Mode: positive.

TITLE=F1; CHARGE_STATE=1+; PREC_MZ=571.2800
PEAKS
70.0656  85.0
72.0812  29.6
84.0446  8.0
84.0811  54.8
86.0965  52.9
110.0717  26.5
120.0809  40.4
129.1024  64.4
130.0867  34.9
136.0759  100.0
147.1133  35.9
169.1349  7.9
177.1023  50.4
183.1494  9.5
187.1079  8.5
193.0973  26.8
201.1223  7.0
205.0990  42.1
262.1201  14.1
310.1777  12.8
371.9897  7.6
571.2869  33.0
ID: By mass alone: 147.1133 C6H15N2O2+, 136.0759 C8H10NO+, 130.0867 C6H12NO2+, 120.0809 C8H10N+, 86.0965 C5H12N+, 84.0811 C5H10N+, 84.0446 C4H6NO+, 72.0812 C4H10N+, 70.0656 C4H8N+. Commonly read as 136.0759 (tyrosine immonium), 120.0809 (phenylalanine immonium), 86.0965 (leucine or isoleucine immonium), though other structures fit. It comes off at 1.9 min.

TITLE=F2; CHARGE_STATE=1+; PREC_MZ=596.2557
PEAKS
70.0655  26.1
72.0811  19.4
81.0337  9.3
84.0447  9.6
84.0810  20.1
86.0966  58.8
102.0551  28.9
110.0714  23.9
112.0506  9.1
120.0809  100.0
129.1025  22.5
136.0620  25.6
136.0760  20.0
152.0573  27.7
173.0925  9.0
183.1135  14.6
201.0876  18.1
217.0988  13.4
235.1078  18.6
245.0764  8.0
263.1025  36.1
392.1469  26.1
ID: By mass alone: 173.0925 C7H13N2O3+, 136.0760 C8H10NO+, 136.0620 C5H6N5+, 120.0809 C8H10N+, 112.0506 C4H6N3O+, 110.0714 C5H8N3+, 102.0551 C4H8NO2+, 86.0966 C5H12N+, 84.0810 C5H10N+, 84.0447 C4H6NO+, 81.0337 C5H5O+, 72.0811 C4H10N+, 70.0655 C4H8N+. Commonly read as 136.0760 (tyrosine immonium), 136.0620 (protonated adenine), 120.0809 (phenylalanine immonium), though other structures fit. It comes off at 1.9 min.

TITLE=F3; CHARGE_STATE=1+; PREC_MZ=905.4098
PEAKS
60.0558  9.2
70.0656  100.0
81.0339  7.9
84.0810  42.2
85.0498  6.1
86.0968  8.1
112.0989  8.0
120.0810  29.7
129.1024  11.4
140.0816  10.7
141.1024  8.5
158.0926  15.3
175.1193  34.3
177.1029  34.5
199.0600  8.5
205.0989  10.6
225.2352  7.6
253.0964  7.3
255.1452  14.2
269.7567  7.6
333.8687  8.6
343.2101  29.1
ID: By mass alone: 158.0926 C6H12N3O2+, 141.1024 C7H13N2O+, 140.0816 C6H10N3O+, 120.0810 C8H10N+, 86.0968 C5H12N+, 84.0810 C5H10N+, 81.0339 C5H5O+, 70.0656 C4H8N+. Commonly read as 120.0810 (phenylalanine immonium), 84.0810 (lysine or pipecolate immonium), 70.0656 (proline immonium), though other structures fit. It comes off at 2.0 min.

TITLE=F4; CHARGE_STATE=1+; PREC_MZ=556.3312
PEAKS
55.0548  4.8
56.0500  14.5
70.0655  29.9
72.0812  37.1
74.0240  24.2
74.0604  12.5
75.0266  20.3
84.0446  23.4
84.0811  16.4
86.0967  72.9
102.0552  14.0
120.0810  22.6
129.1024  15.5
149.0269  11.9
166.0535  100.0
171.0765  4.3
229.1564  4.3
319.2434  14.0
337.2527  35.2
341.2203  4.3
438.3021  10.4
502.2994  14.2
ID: Likely formula C29H49NO7S ([M+H]+, ion C29H50NO7S+). Likely class: Steroids and steroid derivatives. A better scan would help confirm this. Confidence 0.91. It comes off at 4.3 min.
Structure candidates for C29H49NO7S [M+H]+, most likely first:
CC(CCC(=O)NC(CCS(C)=O)C(=O)O)C1CCC2C3C(O)CC4CC(O)CCC4(C)C3CC(O)C12C (in silico), p=0.15
CC(CCC(=O)NC(CCS(C)=O)C(=O)O)C1CCC2C3C(O)C(O)C4CC(O)CCC4(C)C3CCC12C (in silico), p=0.03
none of these, p=0.82
Assigned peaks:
55.0548 = C4H7+
56.0500 = C3H6N+
70.0655 = C4H8N+
72.0812 = C4H10N+
74.0240 = C2H4NO2+
74.0604 = C3H8NO+
75.0266 = C3H7S+
84.0446 = C4H6NO+
84.0811 = C5H10N+
86.0967 = C5H12N+
102.0552 = C4H8NO2+
120.0810 = C8H10N+
149.0269 = C5H9O3S+
166.0535 = C5H12NO3S+
438.3021 = C28H40NO3+
502.2994 = C29H44NO4S+ loss of 3 H2O

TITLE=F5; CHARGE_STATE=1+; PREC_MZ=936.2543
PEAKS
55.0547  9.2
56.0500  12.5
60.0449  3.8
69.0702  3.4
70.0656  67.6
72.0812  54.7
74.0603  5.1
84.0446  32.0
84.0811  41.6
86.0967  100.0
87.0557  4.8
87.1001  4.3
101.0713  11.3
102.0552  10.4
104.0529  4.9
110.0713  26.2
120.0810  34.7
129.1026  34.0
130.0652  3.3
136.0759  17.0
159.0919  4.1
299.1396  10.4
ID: By mass alone: 136.0759 C8H10NO+, 120.0810 C8H10N+, 110.0713 C5H8N3+, 102.0552 C4H8NO2+, 101.0713 C4H9N2O+, 86.0967 C5H12N+, 84.0811 C5H10N+, 84.0446 C4H6NO+, 74.0603 C3H8NO+, 72.0812 C4H10N+, 70.0656 C4H8N+, 56.0500 C3H6N+, 55.0547 C4H7+. Commonly read as 136.0759 (tyrosine immonium), 120.0810 (phenylalanine immonium), 110.0713 (histidine immonium), though other structures fit. It comes off at 4.7 min.

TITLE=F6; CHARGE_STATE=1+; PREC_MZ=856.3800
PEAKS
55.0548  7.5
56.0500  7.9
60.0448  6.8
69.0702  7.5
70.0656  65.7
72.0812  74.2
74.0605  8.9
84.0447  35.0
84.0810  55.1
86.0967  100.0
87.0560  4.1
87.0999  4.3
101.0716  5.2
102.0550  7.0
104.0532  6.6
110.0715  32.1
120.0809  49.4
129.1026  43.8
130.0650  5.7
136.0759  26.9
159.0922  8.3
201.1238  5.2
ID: By mass alone: 159.0922 C10H11N2+, 136.0759 C8H10NO+, 130.0650 C9H8N+, 120.0809 C8H10N+, 110.0715 C5H8N3+, 102.0550 C4H8NO2+, 101.0716 C4H9N2O+, 86.0967 C5H12N+, 84.0810 C5H10N+, 84.0447 C4H6NO+, 74.0605 C3H8NO+, 72.0812 C4H10N+, 70.0656 C4H8N+, 69.0702 C5H9+, 60.0448 C2H6NO+, 56.0500 C3H6N+, 55.0548 C4H7+. Commonly read as 136.0759 (tyrosine immonium), 120.0809 (phenylalanine immonium), 110.0715 (histidine immonium), though other structures fit. It comes off at 4.7 min.

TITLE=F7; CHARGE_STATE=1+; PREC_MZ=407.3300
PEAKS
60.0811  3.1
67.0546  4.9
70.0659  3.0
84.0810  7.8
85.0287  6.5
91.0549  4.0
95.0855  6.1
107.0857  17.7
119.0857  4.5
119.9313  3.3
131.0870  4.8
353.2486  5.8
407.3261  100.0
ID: By mass alone: 119.0857 C9H11+, 107.0857 C8H11+, 95.0855 C7H11+, 91.0549 C7H7+, 85.0287 C4H5O2+, 84.0810 C5H10N+, 70.0659 C4H8N+, 67.0546 C5H7+, 60.0811 C3H10N+. Commonly read as 91.0549 (benzyl or tropylium), 85.0287 (the acylcarnitine marker), 84.0810 (lysine or pipecolate immonium), though other structures fit. It comes off at 4.9 min.

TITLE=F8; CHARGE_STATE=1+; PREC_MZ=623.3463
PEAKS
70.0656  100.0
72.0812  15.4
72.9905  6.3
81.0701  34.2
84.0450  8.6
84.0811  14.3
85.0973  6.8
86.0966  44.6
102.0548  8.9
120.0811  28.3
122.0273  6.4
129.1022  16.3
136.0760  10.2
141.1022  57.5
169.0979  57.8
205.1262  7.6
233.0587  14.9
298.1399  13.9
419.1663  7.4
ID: By mass alone: 136.0760 C8H10NO+, 120.0811 C8H10N+, 102.0548 C4H8NO2+, 86.0966 C5H12N+, 84.0811 C5H10N+, 84.0450 C4H6NO+, 81.0701 C6H9+, 72.0812 C4H10N+, 70.0656 C4H8N+. Commonly read as 120.0811 (phenylalanine immonium), 86.0966 (leucine or isoleucine immonium), 70.0656 (proline immonium), though other structures fit. It comes off at 5.2 min.

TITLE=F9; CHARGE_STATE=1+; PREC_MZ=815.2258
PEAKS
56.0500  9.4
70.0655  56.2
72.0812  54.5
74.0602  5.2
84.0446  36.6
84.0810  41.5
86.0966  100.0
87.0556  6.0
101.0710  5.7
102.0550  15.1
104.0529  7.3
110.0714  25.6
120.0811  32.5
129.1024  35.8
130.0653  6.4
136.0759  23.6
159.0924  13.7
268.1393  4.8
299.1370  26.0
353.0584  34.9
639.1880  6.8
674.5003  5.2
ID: By mass alone: 159.0924 C10H11N2+, 136.0759 C8H10NO+, 130.0653 C9H8N+, 120.0811 C8H10N+, 110.0714 C5H8N3+, 102.0550 C4H8NO2+, 101.0710 C4H9N2O+, 87.0556 C3H7N2O+, 86.0966 C5H12N+, 84.0810 C5H10N+, 84.0446 C4H6NO+, 74.0602 C3H8NO+, 72.0812 C4H10N+, 70.0655 C4H8N+, 56.0500 C3H6N+. Commonly read as 136.0759 (tyrosine immonium), 120.0811 (phenylalanine immonium), 110.0714 (histidine immonium), though other structures fit. It comes off at 5.2 min.

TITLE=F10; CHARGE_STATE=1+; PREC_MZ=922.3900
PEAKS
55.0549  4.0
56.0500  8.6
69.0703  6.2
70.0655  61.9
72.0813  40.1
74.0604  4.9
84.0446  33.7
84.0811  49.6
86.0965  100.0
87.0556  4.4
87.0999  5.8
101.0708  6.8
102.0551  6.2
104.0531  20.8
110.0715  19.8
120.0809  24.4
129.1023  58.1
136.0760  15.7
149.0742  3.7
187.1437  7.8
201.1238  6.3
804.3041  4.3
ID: By mass alone: 136.0760 C8H10NO+, 120.0809 C8H10N+, 110.0715 C5H8N3+, 102.0551 C4H8NO2+, 101.0708 C4H9N2O+, 86.0965 C5H12N+, 84.0811 C5H10N+, 84.0446 C4H6NO+, 72.0813 C4H10N+, 70.0655 C4H8N+, 69.0703 C5H9+, 56.0500 C3H6N+. Commonly read as 136.0760 (tyrosine immonium), 120.0809 (phenylalanine immonium), 110.0715 (histidine immonium), though other structures fit. It comes off at 5.3 min.

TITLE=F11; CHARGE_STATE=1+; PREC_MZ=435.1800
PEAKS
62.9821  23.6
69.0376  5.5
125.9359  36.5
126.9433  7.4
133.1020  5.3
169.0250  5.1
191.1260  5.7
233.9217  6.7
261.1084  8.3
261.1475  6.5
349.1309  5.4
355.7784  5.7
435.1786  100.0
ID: By mass alone: 169.0250 C6H5N2O4+, 133.1020 C10H13+. It comes off at 5.3 min.

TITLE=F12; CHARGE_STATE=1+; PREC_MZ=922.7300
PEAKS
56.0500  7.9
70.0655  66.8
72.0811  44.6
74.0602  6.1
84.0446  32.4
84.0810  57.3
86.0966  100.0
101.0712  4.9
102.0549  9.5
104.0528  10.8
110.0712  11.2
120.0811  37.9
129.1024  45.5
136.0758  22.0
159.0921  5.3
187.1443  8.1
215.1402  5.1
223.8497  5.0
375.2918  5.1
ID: By mass alone: 159.0921 C10H11N2+, 136.0758 C8H10NO+, 120.0811 C8H10N+, 110.0712 C5H8N3+, 102.0549 C4H8NO2+, 86.0966 C5H12N+, 84.0810 C5H10N+, 84.0446 C4H6NO+, 74.0602 C3H8NO+, 72.0811 C4H10N+, 70.0655 C4H8N+, 56.0500 C3H6N+. Commonly read as 136.0758 (tyrosine immonium), 120.0811 (phenylalanine immonium), 86.0966 (leucine or isoleucine immonium), though other structures fit. It comes off at 5.4 min.

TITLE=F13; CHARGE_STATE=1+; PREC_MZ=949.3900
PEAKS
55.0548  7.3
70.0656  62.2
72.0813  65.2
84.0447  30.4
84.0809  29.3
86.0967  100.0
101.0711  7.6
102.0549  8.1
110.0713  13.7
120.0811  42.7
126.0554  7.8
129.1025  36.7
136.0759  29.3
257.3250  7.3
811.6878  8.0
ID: By mass alone: 136.0759 C8H10NO+, 126.0554 C6H8NO2+, 120.0811 C8H10N+, 110.0713 C5H8N3+, 102.0549 C4H8NO2+, 101.0711 C4H9N2O+, 86.0967 C5H12N+, 84.0809 C5H10N+, 84.0447 C4H6NO+, 72.0813 C4H10N+, 70.0656 C4H8N+, 55.0548 C4H7+. Commonly read as 136.0759 (tyrosine immonium), 120.0811 (phenylalanine immonium), 86.0967 (leucine or isoleucine immonium), though other structures fit. It comes off at 5.6 min.

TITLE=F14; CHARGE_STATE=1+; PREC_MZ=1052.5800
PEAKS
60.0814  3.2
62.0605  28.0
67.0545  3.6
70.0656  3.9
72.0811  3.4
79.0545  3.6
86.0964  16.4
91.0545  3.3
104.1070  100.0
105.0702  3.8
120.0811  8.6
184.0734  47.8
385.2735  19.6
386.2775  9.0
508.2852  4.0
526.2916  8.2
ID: Tentative composition C54H89N2O14P2+. The selected precursor is its M+1 isotope peak. Confidence 0.79. It comes off at 6.0 min.

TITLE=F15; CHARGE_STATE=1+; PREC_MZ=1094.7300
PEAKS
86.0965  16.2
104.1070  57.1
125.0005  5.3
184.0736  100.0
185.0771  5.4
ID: By mass alone: 104.1070 C5H14NO+, 86.0965 C5H12N+. Commonly read as 104.1070 (choline), though other structures fit. It comes off at 6.4 min.

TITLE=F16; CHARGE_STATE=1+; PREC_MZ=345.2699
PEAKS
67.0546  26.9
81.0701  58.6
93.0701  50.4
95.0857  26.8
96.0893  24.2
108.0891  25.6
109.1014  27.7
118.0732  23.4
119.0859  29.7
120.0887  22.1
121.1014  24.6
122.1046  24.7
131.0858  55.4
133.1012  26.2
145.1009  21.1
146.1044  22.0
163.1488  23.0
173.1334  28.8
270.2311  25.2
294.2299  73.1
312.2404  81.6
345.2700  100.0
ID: Tentative composition C23H35O2+. The selected precursor is its M+2 isotope peak. It comes off at 8.6 min.

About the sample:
Organism: Mus musculus
Mass spectrometer: Q Exactive
Material: jejunum
Extract: methanol-water (1:1)
Method: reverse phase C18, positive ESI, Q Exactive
Data set: ABX 3D Mouse Plates 1-16
Accession: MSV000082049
